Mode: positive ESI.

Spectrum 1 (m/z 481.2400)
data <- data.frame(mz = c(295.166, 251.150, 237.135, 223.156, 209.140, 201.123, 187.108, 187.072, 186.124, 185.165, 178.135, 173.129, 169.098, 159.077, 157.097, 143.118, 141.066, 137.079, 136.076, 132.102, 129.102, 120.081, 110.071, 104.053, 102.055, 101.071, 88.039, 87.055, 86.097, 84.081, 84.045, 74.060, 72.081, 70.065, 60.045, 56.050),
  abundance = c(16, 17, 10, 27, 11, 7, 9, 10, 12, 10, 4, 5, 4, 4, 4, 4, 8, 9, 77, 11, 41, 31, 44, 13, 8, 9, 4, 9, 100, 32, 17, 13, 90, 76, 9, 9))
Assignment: Fragments with one fitting formula: 120.081 C8H10N+, 86.097 C5H12N+, 84.081 C5H10N+, 84.045 C4H6NO+, 74.060 C3H8NO+, 72.081 C4H10N+, 70.065 C4H8N+, 56.050 C3H6N+. Formula: undetermined. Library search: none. Retention 2.1 min.

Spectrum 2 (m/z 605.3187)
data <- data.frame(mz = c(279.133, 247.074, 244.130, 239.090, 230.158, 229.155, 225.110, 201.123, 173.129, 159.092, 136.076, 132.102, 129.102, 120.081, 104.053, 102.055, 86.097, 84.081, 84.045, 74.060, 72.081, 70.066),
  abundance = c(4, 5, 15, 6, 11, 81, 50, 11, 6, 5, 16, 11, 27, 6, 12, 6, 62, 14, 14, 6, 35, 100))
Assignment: Fragments with one fitting formula: 136.076 C8H10NO+, 132.102 C6H14NO2+, 102.055 C4H8NO2+, 86.097 C5H12N+, 84.081 C5H10N+, 84.045 C4H6NO+, 72.081 C4H10N+, 70.066 C4H8N+. Formula: undetermined. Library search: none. Retention 2.2 min.

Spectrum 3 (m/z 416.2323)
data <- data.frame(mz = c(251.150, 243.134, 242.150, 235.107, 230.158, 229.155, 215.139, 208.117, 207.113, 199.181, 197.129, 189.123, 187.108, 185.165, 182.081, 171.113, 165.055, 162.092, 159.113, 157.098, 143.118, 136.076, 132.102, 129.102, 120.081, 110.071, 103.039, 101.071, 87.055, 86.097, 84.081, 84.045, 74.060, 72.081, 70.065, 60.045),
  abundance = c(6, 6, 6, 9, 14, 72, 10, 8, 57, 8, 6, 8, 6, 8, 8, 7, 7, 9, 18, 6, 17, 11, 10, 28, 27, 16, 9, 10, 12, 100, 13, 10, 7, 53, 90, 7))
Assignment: Ion formula probably C21H30N5O4+. Retention 2.1 min.

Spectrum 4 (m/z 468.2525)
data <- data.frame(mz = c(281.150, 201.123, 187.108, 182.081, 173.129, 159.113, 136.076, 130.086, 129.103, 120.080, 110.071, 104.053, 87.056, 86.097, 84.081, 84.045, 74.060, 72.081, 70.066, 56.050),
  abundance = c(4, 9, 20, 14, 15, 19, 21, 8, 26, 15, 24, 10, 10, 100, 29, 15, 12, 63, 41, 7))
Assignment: Fragments with one fitting formula: 129.103 C6H13N2O+, 120.080 C8H10N+, 86.097 C5H12N+, 84.081 C5H10N+, 84.045 C4H6NO+, 74.060 C3H8NO+, 72.081 C4H10N+, 70.066 C4H8N+. Formula candidates: C23H38N3O5S+ (score 0.16, explains 100%). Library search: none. Retention 1.9 min.

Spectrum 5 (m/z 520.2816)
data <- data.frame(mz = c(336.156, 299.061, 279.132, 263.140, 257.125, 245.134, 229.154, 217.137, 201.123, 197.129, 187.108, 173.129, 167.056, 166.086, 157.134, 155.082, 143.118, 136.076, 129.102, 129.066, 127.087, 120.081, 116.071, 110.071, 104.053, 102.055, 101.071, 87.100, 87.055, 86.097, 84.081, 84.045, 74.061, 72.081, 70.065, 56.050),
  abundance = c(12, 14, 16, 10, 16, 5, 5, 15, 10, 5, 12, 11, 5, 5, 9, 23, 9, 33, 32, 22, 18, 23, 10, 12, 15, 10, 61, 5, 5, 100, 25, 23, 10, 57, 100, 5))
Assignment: Fragments with one fitting formula: 129.066 C5H9N2O2+, 120.081 C8H10N+, 101.071 C4H9N2O+, 86.097 C5H12N+, 84.081 C5H10N+, 84.045 C4H6NO+, 72.081 C4H10N+, 70.065 C4H8N+. Formula candidates: C30H38N3O5+ (score 0.08, explains 89%). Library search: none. Retention 2.1 min.

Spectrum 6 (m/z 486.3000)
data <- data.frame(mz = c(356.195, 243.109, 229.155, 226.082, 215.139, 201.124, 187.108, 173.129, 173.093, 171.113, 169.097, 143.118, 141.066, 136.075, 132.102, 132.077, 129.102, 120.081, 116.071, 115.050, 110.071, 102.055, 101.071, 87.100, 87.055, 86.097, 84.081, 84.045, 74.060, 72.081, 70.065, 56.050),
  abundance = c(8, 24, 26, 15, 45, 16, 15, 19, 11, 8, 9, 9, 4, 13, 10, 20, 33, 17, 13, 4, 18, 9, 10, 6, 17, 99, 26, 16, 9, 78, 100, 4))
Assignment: Fragments with one fitting formula: 120.081 C8H10N+, 116.071 C5H10NO2+, 87.055 C3H7N2O+, 86.097 C5H12N+, 84.081 C5H10N+, 84.045 C4H6NO+, 72.081 C4H10N+, 70.065 C4H8N+. Formula candidates: C24H44N3O5S+ (score 0.12, explains 100%). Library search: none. Retention 2.1 min.

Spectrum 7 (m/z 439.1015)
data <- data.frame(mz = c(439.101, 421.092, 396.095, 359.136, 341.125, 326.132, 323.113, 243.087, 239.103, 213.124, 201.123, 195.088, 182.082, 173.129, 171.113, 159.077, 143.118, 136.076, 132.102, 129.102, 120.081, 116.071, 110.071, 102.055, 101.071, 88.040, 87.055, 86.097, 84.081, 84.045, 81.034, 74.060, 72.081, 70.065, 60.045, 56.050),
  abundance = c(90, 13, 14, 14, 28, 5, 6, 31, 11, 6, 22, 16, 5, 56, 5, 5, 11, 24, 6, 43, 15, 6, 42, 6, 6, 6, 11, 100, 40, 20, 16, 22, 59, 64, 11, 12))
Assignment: Neutral losses: H2O to 421.092, HNCO to 396.095, HPO3 to 359.136, H3PO4 to 341.125. Ion C17H20N4O8P+, likely [M+H]+ of C17H19N4O8P; structure open. Class: Pteridines and derivatives. A better scan would help confirm this. Retention 1.8 min.
Candidates, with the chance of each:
- Cc1cc2nc3c(O)nc(=O)nc-3n(CC(O)C(O)C3COP(=O)(O)O3)c2cc1C as [M+H]+: 0.16
- flavin mononucleotide, Cc1cc2nc3c(O)nc(=O)nc-3n(CC(O)C(O)C(O)COP(=O)(O)O)c2cc1C as [M+H-H2O]+: 0.03
- none of these: 0.81

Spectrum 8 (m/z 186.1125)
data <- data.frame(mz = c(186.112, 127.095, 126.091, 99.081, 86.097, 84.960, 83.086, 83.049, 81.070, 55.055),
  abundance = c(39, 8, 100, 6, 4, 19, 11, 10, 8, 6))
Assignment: Neutral losses: C2H4O2 to 126.091. Ion C9H16NO3+, likely [M+H]+ of C9H15NO3; structure open. Retention 2.3 min.

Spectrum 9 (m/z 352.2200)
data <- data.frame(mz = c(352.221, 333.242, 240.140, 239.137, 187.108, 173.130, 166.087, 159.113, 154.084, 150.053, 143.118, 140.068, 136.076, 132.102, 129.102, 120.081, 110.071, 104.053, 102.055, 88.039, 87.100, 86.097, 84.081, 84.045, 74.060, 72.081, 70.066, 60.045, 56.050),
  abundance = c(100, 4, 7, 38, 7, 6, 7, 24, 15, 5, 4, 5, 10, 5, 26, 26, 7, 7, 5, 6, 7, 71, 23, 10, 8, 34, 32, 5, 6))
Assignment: Fragment formulas: 239.137 C10H20N2NaO3+, 129.102 C6H13N2O+, 120.081 C8H10N+, 86.097 C5H12N+, 72.081 C4H10N+, 70.066 C4H8N+. Ion C16H31N3NaO4+, likely [M+Na]+ of C16H31N3O4; structure open. Retention 2.1 min.
Candidates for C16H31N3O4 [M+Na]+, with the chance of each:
- Val-Val-Ile, CCC(C)C(NC(=O)C(NC(=O)C(N)C(C)C)C(C)C)C(=O)O: 0.10
- Val-Val-Leu, CC(C)CC(NC(=O)C(NC(=O)C(N)C(C)C)C(C)C)C(=O)O: 0.03
- none of these: 0.87

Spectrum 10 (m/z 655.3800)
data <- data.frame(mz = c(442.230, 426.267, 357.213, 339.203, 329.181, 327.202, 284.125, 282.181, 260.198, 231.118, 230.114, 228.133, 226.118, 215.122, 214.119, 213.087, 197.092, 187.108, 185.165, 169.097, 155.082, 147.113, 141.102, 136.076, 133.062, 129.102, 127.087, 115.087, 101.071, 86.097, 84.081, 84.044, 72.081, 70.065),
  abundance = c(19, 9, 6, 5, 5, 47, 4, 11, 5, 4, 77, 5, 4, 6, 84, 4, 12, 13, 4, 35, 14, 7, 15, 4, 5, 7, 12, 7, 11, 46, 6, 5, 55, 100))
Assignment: Fragments with one fitting formula: 147.113 C6H15N2O2+, 115.087 C5H11N2O+, 101.071 C4H9N2O+, 86.097 C5H12N+, 84.081 C5H10N+, 84.044 C4H6NO+, 72.081 C4H10N+, 70.065 C4H8N+. Formula: undetermined. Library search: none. Retention 2.2 min.

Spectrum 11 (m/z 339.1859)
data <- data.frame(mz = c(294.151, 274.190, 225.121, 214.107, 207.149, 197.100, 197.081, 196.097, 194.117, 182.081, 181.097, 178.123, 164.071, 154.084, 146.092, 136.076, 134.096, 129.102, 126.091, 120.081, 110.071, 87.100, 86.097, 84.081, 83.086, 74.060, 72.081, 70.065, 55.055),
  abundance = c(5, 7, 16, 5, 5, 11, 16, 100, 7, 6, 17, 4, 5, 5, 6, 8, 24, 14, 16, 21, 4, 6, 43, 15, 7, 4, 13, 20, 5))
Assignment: Fragments with one fitting formula: 134.096 C9H12N+, 120.081 C8H10N+, 86.097 C5H12N+, 84.081 C5H10N+, 83.086 C6H11+, 72.081 C4H10N+, 70.065 C4H8N+. Formula candidates: C12H27N4O7+ (score 0.17, explains 94%). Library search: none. Retention 2.3 min.

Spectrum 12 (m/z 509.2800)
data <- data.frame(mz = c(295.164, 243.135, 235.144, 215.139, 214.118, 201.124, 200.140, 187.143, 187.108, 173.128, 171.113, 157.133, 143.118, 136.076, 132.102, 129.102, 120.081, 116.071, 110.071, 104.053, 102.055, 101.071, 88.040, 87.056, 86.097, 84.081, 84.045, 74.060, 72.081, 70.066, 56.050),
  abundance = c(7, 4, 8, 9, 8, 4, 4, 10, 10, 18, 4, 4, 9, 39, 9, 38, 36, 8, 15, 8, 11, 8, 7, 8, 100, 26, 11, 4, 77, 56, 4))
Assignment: Fragments with one fitting formula: 143.118 C7H15N2O+, 120.081 C8H10N+, 102.055 C4H8NO2+, 86.097 C5H12N+, 84.081 C5H10N+, 84.045 C4H6NO+, 72.081 C4H10N+, 70.066 C4H8N+. Formula candidates: C33H37N2O3+ (score 0.18, explains 89%). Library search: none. Retention 2.3 min.

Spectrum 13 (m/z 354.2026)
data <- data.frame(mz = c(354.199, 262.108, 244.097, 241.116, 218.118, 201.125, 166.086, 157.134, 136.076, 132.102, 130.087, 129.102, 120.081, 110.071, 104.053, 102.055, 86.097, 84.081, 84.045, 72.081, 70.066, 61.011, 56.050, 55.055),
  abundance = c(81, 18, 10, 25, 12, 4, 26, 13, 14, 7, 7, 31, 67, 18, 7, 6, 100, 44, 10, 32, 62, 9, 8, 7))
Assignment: Fragments with one fitting formula: 157.134 C8H17N2O+, 120.081 C8H10N+, 86.097 C5H12N+, 84.081 C5H10N+, 84.045 C4H6NO+, 72.081 C4H10N+, 70.066 C4H8N+, 56.050 C3H6N+. Formula candidates: C17H28N3O5+ (score 0.28, explains 89%). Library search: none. Retention 2.3 min.

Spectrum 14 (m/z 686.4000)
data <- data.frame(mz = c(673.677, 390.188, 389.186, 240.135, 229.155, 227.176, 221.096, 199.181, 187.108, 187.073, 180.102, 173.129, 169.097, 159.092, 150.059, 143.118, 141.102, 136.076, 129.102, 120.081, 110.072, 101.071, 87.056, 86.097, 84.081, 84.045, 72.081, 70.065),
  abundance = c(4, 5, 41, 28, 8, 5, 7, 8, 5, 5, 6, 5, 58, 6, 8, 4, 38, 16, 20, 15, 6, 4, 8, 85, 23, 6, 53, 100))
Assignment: Fragments with one fitting formula: 120.081 C8H10N+, 87.056 C3H7N2O+, 86.097 C5H12N+, 84.081 C5H10N+, 84.045 C4H6NO+, 72.081 C4H10N+, 70.065 C4H8N+. Formula: undetermined. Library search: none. Retention 2.5 min.

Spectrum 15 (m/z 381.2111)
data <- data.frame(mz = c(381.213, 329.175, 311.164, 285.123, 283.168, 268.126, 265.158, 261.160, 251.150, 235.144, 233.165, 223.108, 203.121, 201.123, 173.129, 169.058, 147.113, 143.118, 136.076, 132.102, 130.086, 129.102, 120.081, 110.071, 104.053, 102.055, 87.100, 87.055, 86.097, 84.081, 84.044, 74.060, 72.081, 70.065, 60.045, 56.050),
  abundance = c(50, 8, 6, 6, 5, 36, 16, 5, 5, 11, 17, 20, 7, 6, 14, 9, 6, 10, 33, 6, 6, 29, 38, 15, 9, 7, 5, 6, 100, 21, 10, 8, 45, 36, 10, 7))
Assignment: Ion C16H30N4NaO5+, likely [M+Na]+ of C16H30N4O5; structure open. Another ion of the same compound would help confirm this. Retention 1.9 min.

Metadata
Species: Rattus norvegicus
MS platform: Q Exactive
Material: feces
Study: ONR RatStudy
Repository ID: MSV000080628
